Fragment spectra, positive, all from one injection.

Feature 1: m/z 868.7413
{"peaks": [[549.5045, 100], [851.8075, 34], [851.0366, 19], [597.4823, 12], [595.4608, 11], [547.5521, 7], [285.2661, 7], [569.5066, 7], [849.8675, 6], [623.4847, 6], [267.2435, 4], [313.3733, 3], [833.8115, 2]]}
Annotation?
Tentative composition C55H98NO6+. Eluted at 1609 s.
Peaks:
595.4608 C38H61NO4+•
549.5045 C39H65O+

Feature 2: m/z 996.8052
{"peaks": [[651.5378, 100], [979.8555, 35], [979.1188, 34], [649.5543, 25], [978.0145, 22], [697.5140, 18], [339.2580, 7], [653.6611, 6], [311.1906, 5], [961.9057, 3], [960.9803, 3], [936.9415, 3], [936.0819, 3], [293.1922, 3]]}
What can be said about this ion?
Tentative composition C65H106NO6+. Eluted at 1613 s.

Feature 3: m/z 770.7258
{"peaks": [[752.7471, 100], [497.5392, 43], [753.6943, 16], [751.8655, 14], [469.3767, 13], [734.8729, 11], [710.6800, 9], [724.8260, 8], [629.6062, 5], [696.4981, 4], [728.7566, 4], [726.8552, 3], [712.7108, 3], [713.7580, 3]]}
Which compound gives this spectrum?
Tentative composition C47H96NO6+. Another ion of the same compound would help confirm this. Eluted at 1627 s.

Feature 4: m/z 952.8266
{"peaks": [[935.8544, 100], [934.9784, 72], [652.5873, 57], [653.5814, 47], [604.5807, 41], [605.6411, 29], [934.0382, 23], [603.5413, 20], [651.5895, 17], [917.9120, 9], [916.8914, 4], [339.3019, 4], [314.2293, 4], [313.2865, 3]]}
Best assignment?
Tentative composition C61H108NO6+. What was isolated is the M+2 isotope of that ion. Eluted at 1659 s.

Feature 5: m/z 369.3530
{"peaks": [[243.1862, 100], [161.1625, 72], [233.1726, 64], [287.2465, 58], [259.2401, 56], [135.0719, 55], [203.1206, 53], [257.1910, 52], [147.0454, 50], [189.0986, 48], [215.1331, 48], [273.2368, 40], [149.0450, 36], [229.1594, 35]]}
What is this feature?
Composition C27H45+; not identified further. A better scan would help confirm this. Some main peaks are unassigned, so the spectrum may be mixed. Eluted at 1679 s.

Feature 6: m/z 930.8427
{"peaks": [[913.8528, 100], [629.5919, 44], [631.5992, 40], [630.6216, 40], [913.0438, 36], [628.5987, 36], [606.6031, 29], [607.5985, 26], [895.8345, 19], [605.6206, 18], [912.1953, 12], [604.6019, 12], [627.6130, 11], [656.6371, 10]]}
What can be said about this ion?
Composition C59H110NO6+; not identified further. What was isolated is the M+2 isotope of that ion. Eluted at 1701 s.

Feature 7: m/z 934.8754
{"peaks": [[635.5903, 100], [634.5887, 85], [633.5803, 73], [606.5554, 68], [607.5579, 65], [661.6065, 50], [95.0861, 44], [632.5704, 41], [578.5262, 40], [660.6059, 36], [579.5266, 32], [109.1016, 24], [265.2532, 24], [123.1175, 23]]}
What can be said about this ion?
Composition C59H114NO6+; not identified further. What was isolated is the M+2 isotope of that ion. Eluted at 1742 s.

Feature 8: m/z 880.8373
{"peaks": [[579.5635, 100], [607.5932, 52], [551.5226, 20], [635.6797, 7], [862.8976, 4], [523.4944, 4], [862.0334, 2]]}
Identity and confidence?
Tentative composition C55H110NO6+. A better scan would help confirm this. Eluted at 1749 s.

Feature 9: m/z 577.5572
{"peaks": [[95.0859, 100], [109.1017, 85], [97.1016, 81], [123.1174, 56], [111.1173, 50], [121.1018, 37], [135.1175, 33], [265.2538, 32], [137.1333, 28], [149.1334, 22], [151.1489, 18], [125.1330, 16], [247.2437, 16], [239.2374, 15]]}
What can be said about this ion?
Fragments with one fitting formula: 151.1489 C11H19+, 149.1334 C11H17+, 137.1333 C10H17+, 135.1175 C10H15+, 125.1330 C9H17+, 123.1174 C9H15+, 121.1018 C9H13+, 111.1173 C8H15+, 109.1017 C8H13+, 97.1016 C7H13+, 95.0859 C7H11+. Eluted at 1753 s.

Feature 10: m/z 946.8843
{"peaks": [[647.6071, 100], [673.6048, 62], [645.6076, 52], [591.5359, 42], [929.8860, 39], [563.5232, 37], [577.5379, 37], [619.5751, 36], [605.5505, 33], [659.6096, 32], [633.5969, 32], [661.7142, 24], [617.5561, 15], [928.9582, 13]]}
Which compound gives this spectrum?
Composition C60H116NO6+; not identified further. Eluted at 1755 s.

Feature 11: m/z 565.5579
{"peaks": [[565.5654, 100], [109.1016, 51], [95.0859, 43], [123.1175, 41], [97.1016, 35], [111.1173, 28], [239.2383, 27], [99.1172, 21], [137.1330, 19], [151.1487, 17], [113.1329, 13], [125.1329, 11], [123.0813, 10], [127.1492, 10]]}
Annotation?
Fragments with one fitting formula: 151.1487 C11H19+, 137.1330 C10H17+, 127.1492 C9H19+, 125.1329 C9H17+, 123.1175 C9H15+, 123.0813 C8H11O+, 113.1329 C8H17+, 111.1173 C8H15+, 109.1016 C8H13+, 99.1172 C7H15+, 97.1016 C7H13+, 95.0859 C7H11+. Eluted at 1771 s.

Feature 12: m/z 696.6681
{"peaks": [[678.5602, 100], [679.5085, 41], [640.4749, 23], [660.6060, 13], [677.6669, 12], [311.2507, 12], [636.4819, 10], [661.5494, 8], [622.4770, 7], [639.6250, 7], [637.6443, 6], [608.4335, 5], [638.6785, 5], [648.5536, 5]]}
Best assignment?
Likely inorganic or metal-containing ion. Eluted at 1776 s.

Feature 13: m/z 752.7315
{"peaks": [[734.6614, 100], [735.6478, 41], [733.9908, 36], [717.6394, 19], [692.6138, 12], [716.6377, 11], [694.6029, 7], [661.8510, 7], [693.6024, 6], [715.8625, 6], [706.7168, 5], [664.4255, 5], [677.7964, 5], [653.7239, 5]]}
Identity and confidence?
Tentative composition C51H94NO2+. Another ion of the same compound would help confirm this. Eluted at 1848 s.

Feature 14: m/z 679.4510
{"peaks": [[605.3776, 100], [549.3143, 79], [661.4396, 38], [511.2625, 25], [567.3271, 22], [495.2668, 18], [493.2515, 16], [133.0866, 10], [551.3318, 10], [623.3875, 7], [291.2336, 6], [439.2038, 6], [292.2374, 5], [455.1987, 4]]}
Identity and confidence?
Precursor loses H2O to 661.4396. Fragments with one fitting formula: 133.0866 C6H13O3+. Eluted at 1878 s.

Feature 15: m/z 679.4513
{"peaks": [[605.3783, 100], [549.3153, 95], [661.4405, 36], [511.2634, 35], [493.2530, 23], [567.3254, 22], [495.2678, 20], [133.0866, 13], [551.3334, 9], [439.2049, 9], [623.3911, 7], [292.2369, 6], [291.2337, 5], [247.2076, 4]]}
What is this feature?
Precursor loses H2O to 661.4405. Fragments with one fitting formula: 133.0866 C6H13O3+. Eluted at 1911 s.

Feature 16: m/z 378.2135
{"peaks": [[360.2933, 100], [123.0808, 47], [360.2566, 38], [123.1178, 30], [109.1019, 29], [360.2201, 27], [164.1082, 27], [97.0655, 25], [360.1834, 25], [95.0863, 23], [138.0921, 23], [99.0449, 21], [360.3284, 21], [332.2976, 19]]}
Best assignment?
Fragments with one fitting formula: 164.1082 C10H14NO+, 138.0921 C8H12NO+, 123.1178 C9H15+, 123.0808 C8H11O+, 109.1019 C8H13+, 99.0449 C5H7O2+, 97.0655 C6H9O+, 95.0863 C7H11+. Eluted at 1960 s.

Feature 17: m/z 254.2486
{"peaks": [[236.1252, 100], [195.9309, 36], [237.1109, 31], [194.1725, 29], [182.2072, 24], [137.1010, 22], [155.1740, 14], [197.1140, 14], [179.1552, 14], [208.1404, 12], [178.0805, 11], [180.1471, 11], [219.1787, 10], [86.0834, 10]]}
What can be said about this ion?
Tentative composition C16H32NO+. A better scan would help confirm this. Some main peaks are unassigned, so the spectrum may be mixed. Eluted at 2032 s.

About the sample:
Sample origin: Homo sapiens
Mass spectrometer: LTQ Orbitrap Velos
Treatment: SARS-CoV-2 infection (USA-WA1/2020)
Strain: HEK293T-ACE2
Material: cells
Time: 24 h
Title: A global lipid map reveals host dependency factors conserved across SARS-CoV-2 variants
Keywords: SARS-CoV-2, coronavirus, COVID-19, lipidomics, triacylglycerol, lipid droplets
